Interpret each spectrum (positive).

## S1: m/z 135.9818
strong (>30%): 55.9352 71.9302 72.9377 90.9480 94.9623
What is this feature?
Reads as inorganic or metal-containing ion. Confidence 0.80. The spectrum may be mixed. It comes off at 2.7 min. CE 40.

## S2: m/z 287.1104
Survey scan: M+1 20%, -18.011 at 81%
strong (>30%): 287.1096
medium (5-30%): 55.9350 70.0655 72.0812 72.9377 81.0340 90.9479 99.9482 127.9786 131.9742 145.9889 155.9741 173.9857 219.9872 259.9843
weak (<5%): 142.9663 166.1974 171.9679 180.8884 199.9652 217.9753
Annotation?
Fragments with one fitting formula: 81.0340 C5H5O+, 72.0812 C4H10N+, 70.0655 C4H8N+. Formula: undetermined. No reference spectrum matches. It comes off at 2.8 min. CE 40.

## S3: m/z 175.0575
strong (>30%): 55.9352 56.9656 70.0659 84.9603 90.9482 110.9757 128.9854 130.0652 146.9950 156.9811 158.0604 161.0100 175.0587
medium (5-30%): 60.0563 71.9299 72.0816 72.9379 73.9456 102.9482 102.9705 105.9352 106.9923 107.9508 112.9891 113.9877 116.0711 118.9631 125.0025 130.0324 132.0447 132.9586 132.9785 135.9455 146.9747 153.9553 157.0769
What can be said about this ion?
Formula: undetermined. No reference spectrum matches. The spectrum may be mixed. It comes off at 2.8 min. CE 40.

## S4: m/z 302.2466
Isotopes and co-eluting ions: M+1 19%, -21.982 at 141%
strong (>30%): 302.2472 [precursor]
medium (5-30%): 55.0548 [C4H7+] 72.9378 164.1072 [C10H14NO+ (loss of C10H18)] 170.0818 220.1695 [C14H22NO+ (loss of C6H10)]
weak (<5%): 66.0554 90.9488 134.9930 152.1068 [C9H14NO+ (loss of C11H18)] 192.1744 [C13H22N+ (loss of C7H10O)] 192.9115
Best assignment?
Tentative composition C20H32NO+. This scan alone may not settle the call. Confidence 0.81. It comes off at 2.8 min. CE 40.
Ranked candidates for C20H31NO [M+H]+: OC(CCN1CCCCC1)(c1ccccc1)C1CCCCC1, p=17%; other, p=83%

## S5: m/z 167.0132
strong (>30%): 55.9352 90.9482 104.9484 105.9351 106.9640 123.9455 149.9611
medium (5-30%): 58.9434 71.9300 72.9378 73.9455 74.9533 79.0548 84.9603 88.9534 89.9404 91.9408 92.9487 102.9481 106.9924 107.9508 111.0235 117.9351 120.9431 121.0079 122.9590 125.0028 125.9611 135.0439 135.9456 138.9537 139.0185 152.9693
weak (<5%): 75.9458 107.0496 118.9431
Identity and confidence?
Reads as inorganic or metal-containing ion. Confidence 0.80. The spectrum may be mixed. It comes off at 2.8 min. CE 40.

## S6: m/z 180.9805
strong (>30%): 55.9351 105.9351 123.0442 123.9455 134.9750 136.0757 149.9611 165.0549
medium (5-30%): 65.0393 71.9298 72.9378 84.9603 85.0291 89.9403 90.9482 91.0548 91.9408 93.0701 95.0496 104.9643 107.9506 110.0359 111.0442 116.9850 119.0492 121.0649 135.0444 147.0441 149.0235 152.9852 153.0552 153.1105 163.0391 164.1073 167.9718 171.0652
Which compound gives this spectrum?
Reads as inorganic or metal-containing ion. Confidence 0.80. The spectrum may be mixed. It comes off at 2.8 min. CE 40.

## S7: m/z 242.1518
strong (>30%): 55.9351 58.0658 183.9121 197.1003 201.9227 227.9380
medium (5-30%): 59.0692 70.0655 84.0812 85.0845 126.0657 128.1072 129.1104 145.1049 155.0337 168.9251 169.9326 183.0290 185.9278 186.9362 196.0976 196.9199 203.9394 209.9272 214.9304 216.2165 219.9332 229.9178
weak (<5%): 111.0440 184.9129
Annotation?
Fragments with one fitting formula: 128.1072 C7H14NO+, 84.0812 C5H10N+, 70.0655 C4H8N+, 58.0658 C3H8N+. Formula: undetermined. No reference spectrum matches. The spectrum may be mixed. It comes off at 2.8 min. CE 40.

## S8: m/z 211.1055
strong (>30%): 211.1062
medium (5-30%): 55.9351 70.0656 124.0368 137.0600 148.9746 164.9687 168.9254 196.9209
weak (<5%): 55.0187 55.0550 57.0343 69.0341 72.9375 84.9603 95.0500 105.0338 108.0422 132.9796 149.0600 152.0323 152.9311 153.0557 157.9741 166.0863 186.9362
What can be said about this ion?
Tentative composition C8H16N2NaO3+. This spectrum alone may not be enough to confirm it. The spectrum may be mixed. It comes off at 2.8 min. CE 40.

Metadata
Source: Triticum aestivum
Acquired on: Thermo Q Exactive HF-X Orbitrap
Sample metadata: method: positive polarity, C18; strain: Zhoumai 22; material: grain; extract: 80% methanol; cultivar: ZM22; chromatography: Reversed phase; Thermo Hypersil GOLD C18 (100 x 2.1mm, 1.9um)
Title: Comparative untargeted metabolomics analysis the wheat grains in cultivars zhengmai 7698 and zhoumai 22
